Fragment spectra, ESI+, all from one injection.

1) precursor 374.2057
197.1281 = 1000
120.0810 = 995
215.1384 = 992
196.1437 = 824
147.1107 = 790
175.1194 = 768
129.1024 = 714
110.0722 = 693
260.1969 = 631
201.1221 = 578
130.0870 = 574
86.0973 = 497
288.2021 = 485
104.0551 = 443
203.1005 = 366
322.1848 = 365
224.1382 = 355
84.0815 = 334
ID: Fragments with one fitting formula: 130.0870 C6H12NO2+, 120.0810 C8H10N+, 86.0973 C5H12N+, 84.0815 C5H10N+. Commonly read as 120.0810 (phenylalanine immonium), 86.0973 (leucine or isoleucine immonium), 84.0815 (lysine or pipecolate immonium), though other structures fit. Retention time: 3.2 min.

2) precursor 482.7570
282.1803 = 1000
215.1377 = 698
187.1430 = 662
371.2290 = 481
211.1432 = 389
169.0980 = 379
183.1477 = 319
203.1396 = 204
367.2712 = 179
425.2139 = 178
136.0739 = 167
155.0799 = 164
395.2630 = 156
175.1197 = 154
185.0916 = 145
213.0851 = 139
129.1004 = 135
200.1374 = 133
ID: Unassigned. Retention time: 3.3 min.

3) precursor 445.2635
215.1383 = 1000 C10H19N2O3+
86.0981 = 542
197.1274 = 292 C10H17N2O2+
243.1324 = 292 C11H19N2O4+
102.0557 = 188 C4H8NO2+
203.1376 = 167
216.1401 = 103
136.0760 = 66 C8H10NO+
84.0463 = 64
170.1155 = 58
120.0797 = 57 C8H10N+
187.1067 = 55 C8H15N2O3+
110.0724 = 52
225.1217 = 50
201.1230 = 44 C9H17N2O3+
129.1024 = 41 C6H13N2O+
141.0659 = 39
186.1226 = 38
ID: Ion C20H37N4O7+, likely [M+H]+ of C20H36N4O7; structure open. Confidence 0.80. Retention time: 3.2 min.

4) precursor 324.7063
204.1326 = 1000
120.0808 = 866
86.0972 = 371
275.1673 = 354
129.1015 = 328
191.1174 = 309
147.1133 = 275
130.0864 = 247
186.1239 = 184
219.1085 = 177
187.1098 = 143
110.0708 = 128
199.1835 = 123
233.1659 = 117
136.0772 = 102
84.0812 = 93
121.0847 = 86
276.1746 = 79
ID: Fragments with one fitting formula: 120.0808 C8H10N+, 110.0708 C5H8N3+, 86.0972 C5H12N+, 84.0812 C5H10N+. Commonly read as 120.0808 (phenylalanine immonium), 86.0972 (leucine or isoleucine immonium), though other structures fit. Retention time: 3.2 min.

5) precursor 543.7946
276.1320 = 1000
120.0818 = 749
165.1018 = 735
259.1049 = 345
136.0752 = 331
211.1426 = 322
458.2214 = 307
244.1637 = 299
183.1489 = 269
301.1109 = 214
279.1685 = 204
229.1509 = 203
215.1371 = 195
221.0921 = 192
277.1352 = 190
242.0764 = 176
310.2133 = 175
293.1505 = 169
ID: Fragments with one fitting formula: 120.0818 C8H10N+. Commonly read as 120.0818 (phenylalanine immonium), though other structures fit. Retention time: 3.4 min.

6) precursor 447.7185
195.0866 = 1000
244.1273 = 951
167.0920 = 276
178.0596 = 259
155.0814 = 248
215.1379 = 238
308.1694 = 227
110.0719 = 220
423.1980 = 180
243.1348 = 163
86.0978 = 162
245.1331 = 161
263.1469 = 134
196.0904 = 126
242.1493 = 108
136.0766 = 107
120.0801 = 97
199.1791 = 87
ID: Fragments with one fitting formula: 136.0766 C8H10NO+, 120.0801 C8H10N+. Retention time: 3.2 min.

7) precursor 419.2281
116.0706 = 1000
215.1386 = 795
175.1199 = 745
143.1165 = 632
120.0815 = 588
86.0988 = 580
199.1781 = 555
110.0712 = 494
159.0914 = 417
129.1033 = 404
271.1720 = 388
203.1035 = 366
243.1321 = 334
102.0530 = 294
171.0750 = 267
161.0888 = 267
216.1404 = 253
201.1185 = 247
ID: Fragments with one fitting formula: 159.0914 C10H11N2+, 120.0815 C8H10N+, 116.0706 C5H10NO2+. Commonly read as 159.0914 (tryptophan immonium), 120.0815 (phenylalanine immonium), though other structures fit. Retention time: 3.3 min.

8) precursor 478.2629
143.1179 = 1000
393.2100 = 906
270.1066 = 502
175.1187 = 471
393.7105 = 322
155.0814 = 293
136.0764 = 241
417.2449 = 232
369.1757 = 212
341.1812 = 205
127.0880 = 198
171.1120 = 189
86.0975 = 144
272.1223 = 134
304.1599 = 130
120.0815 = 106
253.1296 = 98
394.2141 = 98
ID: Fragments with one fitting formula: 136.0764 C8H10NO+, 120.0815 C8H10N+. Commonly read as 136.0764 (tyrosine immonium), though other structures fit. Retention time: 3.3 min.

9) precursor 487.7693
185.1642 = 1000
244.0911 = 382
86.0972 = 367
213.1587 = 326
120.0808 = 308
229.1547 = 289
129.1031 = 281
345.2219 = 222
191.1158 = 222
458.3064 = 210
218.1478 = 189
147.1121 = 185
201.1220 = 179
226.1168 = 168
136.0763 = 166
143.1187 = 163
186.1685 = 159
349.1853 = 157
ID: Fragments with one fitting formula: 147.1121 C6H15N2O2+, 143.1187 C7H15N2O+, 136.0763 C8H10NO+, 129.1031 C6H13N2O+, 120.0808 C8H10N+, 86.0972 C5H12N+. Commonly read as 136.0763 (tyrosine immonium), 120.0808 (phenylalanine immonium), 86.0972 (leucine or isoleucine immonium), though other structures fit. Retention time: 3.4 min.

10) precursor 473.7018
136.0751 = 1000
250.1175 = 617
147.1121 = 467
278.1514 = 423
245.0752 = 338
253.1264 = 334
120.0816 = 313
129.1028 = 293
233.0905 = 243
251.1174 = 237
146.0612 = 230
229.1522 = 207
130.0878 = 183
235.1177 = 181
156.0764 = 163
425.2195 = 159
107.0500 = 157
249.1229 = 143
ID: Fragments with one fitting formula: 156.0764 C6H10N3O2+, 147.1121 C6H15N2O2+, 129.1028 C6H13N2O+, 120.0816 C8H10N+, 107.0500 C7H7O+. Commonly read as 120.0816 (phenylalanine immonium), though other structures fit. Retention time: 3.3 min.

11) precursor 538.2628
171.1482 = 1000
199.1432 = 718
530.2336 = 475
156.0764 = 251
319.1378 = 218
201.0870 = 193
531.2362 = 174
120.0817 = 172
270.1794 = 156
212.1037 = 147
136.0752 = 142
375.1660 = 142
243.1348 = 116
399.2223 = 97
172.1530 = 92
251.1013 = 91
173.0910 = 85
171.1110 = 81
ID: Fragments with one fitting formula: 156.0764 C6H10N3O2+, 120.0817 C8H10N+. Commonly read as 120.0817 (phenylalanine immonium), though other structures fit. Retention time: 3.4 min.

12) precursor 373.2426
197.1277 = 1000 C10H17N2O2+ (C7H16N2O3 lost)
243.1339 = 729 C11H19N2O4+ (C6H14N2O lost)
215.1385 = 622 C10H19N2O3+ (C7H14N2O2 lost)
86.0973 = 595 C5H12N+
136.0765 = 573 C8H10NO+
242.1498 = 500 C11H20N3O3+ (C6H13NO2 lost)
159.0900 = 336
196.1428 = 282
132.1012 = 263 C6H14NO2+
120.0815 = 248 C8H10N+
131.1178 = 247 C6H15N2O+
175.1202 = 237
244.1634 = 205
147.1145 = 196
129.1012 = 175 C6H13N2O+
204.1344 = 167 C8H18N3O3+ (C9H15NO2 lost)
110.0710 = 164 C5H8N3+
203.0988 = 162
ID: Ion C17H33N4O5+, likely [M+H]+ of C17H32N4O5; structure open. Confidence 0.84. Retention time: 3.3 min.

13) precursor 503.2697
243.1316 = 1000
215.1387 = 706 C10H19N2O3+
197.1265 = 675
86.0972 = 520 C5H12N+
132.1013 = 469 C6H14NO2+
129.1017 = 459 C6H13N2O+
110.0728 = 320
159.0918 = 317 C10H11N2+
136.0760 = 273 C8H10NO+
102.0550 = 264 C4H8NO2+
231.0973 = 248 C9H15N2O5+
120.0809 = 237 C8H10N+
241.0768 = 218
213.0876 = 183 C9H13N2O4+
173.1303 = 180
244.1370 = 175
185.0908 = 172
130.0682 = 159
ID: The ion is C22H39N4O9+. Confidence 0.94. Retention time: 3.2 min.

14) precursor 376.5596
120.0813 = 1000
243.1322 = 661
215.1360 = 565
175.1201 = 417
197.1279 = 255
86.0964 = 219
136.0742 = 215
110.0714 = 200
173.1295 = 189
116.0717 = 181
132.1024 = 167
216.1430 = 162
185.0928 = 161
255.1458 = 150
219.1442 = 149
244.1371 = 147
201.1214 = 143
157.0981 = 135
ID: Fragments with one fitting formula: 132.1024 C6H14NO2+, 120.0813 C8H10N+, 86.0964 C5H12N+. Commonly read as 120.0813 (phenylalanine immonium), 86.0964 (leucine or isoleucine immonium), though other structures fit. Retention time: 3.4 min.

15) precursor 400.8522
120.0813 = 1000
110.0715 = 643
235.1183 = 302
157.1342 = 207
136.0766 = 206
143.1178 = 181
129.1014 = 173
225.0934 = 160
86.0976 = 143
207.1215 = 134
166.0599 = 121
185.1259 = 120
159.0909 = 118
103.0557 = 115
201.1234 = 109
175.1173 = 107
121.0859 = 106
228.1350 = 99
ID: Fragments with one fitting formula: 159.0909 C10H11N2+, 157.1342 C8H17N2O+, 136.0766 C8H10NO+, 120.0813 C8H10N+. Commonly read as 136.0766 (tyrosine immonium), 120.0813 (phenylalanine immonium), though other structures fit. Retention time: 3.4 min.

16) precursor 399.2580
215.1382 = 1000 C10H19N2O3+ (C9H16N2O2 lost)
120.0819 = 165
143.1177 = 135 C7H15N2O+
136.0729 = 134
157.1316 = 130
129.1008 = 120
110.0740 = 118
216.1359 = 117
147.1122 = 103 C6H15N2O2+
171.1127 = 94 C8H15N2O2+
185.1276 = 93 C9H17N2O2+
185.1657 = 93 C10H21N2O+
86.0991 = 90
156.0768 = 90 C6H10N3O2+
197.1251 = 89 C5H17N4O4+
84.0454 = 87 C4H6NO+
211.1420 = 74
158.0959 = 72 C11H12N+
ID: Ion C19H35N4O5+, likely [M+H]+ of C19H34N4O5; structure open. This scan alone may not settle the call. Confidence 0.75. Retention time: 3.2 min.

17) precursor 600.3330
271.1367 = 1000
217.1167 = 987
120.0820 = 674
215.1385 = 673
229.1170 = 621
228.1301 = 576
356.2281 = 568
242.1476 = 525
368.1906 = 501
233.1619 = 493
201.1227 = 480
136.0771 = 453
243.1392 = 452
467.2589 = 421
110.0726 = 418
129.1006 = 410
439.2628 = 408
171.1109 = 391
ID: Unknown. Retention time: 3.2 min.

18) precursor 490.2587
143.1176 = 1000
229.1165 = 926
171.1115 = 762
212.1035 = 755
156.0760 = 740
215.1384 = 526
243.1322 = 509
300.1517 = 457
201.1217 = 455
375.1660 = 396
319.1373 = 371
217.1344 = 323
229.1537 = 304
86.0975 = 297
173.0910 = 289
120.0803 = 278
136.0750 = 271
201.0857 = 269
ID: Fragments with one fitting formula: 156.0760 C6H10N3O2+, 120.0803 C8H10N+. Commonly read as 120.0803 (phenylalanine immonium), though other structures fit. Retention time: 3.2 min.

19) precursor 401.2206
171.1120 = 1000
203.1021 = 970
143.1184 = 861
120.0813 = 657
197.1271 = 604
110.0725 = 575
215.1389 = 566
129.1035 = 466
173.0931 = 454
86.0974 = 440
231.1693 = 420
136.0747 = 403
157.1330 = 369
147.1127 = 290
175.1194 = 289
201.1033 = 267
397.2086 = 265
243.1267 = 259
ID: Fragments with one fitting formula: 147.1127 C6H15N2O2+, 143.1184 C7H15N2O+, 120.0813 C8H10N+, 86.0974 C5H12N+. Commonly read as 120.0813 (phenylalanine immonium), 86.0974 (leucine or isoleucine immonium), though other structures fit. Retention time: 3.3 min.

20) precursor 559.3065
201.1230 = 1000 C9H17N2O3+
229.1190 = 230
357.1781 = 158
136.0761 = 141 C8H10NO+
197.1272 = 119
313.1858 = 111
215.1397 = 104 C10H19N2O3+
202.1251 = 103
101.0714 = 102 C4H9N2O+
227.0958 = 102
246.1432 = 92
230.0746 = 92
155.0805 = 91
86.0983 = 90
187.1059 = 86
242.1510 = 83
214.1519 = 80
129.1022 = 79 C6H13N2O+
ID: Tentative composition C24H43N6O9+. Confidence 0.65. Retention time: 3.3 min.

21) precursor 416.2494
175.1193 = 1000 C6H15N4O2+
116.0708 = 970 C5H10NO2+
401.2843 = 661
161.0916 = 625 C6H13N2O3+
171.0763 = 617 C7H11N2O3+
271.1756 = 512 C12H23N4O3+ (C6H11NO3 lost)
199.1803 = 486 C11H23N2O+
143.0824 = 483 C6H11N2O2+
288.2003 = 455
243.1329 = 445 C11H19N2O4+ (C7H15N3O2 lost)
215.1380 = 427 C10H19N2O3+
86.0971 = 408 C5H12N+
203.1014 = 335
189.0865 = 331 C7H13N2O4+
227.1737 = 328
102.0555 = 303 C4H8NO2+
300.1167 = 290
231.0968 = 289 C9H15N2O5+ (C9H19N3O lost)
ID: Tentative composition C18H34N5O6+. This spectrum alone may not be enough to confirm it. Confidence 0.62. Retention time: 3.4 min.

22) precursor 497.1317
130.0501 = 1000 C5H8NO3+
172.0595 = 681 C7H10NO4+
148.0401 = 621 C8H6NO2+
275.0677 = 364
247.0720 = 330
120.0830 = 307
136.0765 = 304 C8H10NO+
189.0322 = 297 C6H9N2O3S+
110.0709 = 295 C5H8N3+
142.0313 = 222 C6H8NOS+
162.0244 = 199 C8H6N2S+•
215.1367 = 164
212.1005 = 160
179.0499 = 153 C13H7O+
229.0629 = 143 C9H13N2O3S+
129.1048 = 143
245.0574 = 137 C9H13N2O4S+
185.1641 = 128
ID: Tentative composition C20H25N4O9S+. Confidence 0.65. Retention time: 3.3 min.

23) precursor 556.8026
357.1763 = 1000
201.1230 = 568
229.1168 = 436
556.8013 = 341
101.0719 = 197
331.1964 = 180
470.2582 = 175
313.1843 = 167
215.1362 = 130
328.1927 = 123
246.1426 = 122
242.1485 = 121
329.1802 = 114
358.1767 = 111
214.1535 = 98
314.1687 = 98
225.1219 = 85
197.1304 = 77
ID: Fragments with one fitting formula: 101.0719 C4H9N2O+. Retention time: 3.3 min.

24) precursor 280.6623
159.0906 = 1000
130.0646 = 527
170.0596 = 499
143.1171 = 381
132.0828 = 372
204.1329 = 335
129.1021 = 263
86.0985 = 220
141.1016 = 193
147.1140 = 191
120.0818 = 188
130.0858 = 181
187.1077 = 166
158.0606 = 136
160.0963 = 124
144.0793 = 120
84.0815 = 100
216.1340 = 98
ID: Unknown. Retention time: 3.2 min.

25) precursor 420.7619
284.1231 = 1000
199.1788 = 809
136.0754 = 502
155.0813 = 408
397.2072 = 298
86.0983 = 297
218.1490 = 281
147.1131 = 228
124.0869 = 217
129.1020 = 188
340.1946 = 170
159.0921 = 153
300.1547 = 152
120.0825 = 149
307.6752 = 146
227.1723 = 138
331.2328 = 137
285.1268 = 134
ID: Unknown. Retention time: 3.3 min.

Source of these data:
Organism or sample type: Mus musculus
MS platform: maXis 4G
Treatment: glycocholic acid gavage
Extract: methanol-water (7:3)
Material: ileum
Project: Bile acids gavage experiment
MassIVE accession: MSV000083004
